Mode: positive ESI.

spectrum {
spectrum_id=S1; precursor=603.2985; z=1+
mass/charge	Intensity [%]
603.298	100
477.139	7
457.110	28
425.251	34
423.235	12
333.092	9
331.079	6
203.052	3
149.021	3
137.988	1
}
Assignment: Tentative composition C27H48NaO13+. Confidence 0.66. RT = 4.5 min

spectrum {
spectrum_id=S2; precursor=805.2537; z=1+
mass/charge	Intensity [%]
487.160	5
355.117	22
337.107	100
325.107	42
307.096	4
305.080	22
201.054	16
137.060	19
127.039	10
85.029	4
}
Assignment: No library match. No formula scored well. Small ions: 137.060 C8H9O2+. RT = 4.6 min

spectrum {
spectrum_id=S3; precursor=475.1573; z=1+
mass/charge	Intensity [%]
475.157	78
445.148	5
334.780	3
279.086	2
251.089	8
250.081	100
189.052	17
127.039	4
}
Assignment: Likely formula C22H28O10 ([M+Na]+, ion C22H28NaO10+). Confidence 0.76. RT = 4.6 min.
Chance of each structure for C22H28O10 [M+Na]+: COc1cc(C(=O)C(CO)Oc2c(OC)cc(CC(O)CO)cc2OC)cc(OC)c1O (in silico) (0.15); other (0.85)

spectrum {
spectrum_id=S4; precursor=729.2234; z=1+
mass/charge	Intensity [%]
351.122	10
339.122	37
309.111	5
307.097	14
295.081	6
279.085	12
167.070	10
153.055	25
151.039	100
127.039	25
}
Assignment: Likely formula C32H40O19 ([M+H]+, ion C32H41O19+). Confidence 0.73. RT = 4.5 min

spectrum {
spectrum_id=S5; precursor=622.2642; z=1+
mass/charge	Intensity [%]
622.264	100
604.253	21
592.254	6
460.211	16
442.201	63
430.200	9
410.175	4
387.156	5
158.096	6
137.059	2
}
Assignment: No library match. No formula scored well. Mass differences fit H2O to 604.253, C6H10O5 to 460.211, C6H12O6 to 442.201. Small ions: 158.096 C11H12N+. RT = 4.7 min

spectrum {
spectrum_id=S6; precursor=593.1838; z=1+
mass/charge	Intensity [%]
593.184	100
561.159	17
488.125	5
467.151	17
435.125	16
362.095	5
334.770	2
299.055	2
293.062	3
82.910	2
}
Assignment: Likely formula C26H34O14 ([M+Na]+, ion C26H34NaO14+). Confidence 0.90. RT = 4.6 min

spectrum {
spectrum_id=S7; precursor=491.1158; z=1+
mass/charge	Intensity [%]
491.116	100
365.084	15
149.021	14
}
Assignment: The ion is C21H24NaO12+. Confidence 0.97. RT = 4.5 min

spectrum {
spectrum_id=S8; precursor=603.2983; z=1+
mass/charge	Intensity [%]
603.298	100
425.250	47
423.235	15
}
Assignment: Likely formula C27H48O13 ([M+Na]+, ion C27H48NaO13+). This scan alone may not settle the call. Confidence 0.91. RT = 4.6 min.
Chance of each structure for C27H48O13 [M+Na]+: C=CC(C)(CCC=C(C)CCC(OC1OC(CO)C(O)C(O)C1O)C(C)(C)O)OC1OC(CO)C(O)C(O)C1O (in silico) (0.11); C=CC(C)(CCC=C(C)CCC(O)C(C)(C)OC1OC(CO)C(O)C(O)C1O)OC1OC(CO)C(O)C(O)C1O (in silico) (0.04); other (0.85)

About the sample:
Organism or sample type: Saponaria officinalis
Acquired on: Orbitrap Fusion
Study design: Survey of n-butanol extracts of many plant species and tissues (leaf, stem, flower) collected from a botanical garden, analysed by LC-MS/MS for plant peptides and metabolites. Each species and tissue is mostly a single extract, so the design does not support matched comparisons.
Material: stem
Setting: botanical garden, adult live plants
Dataset: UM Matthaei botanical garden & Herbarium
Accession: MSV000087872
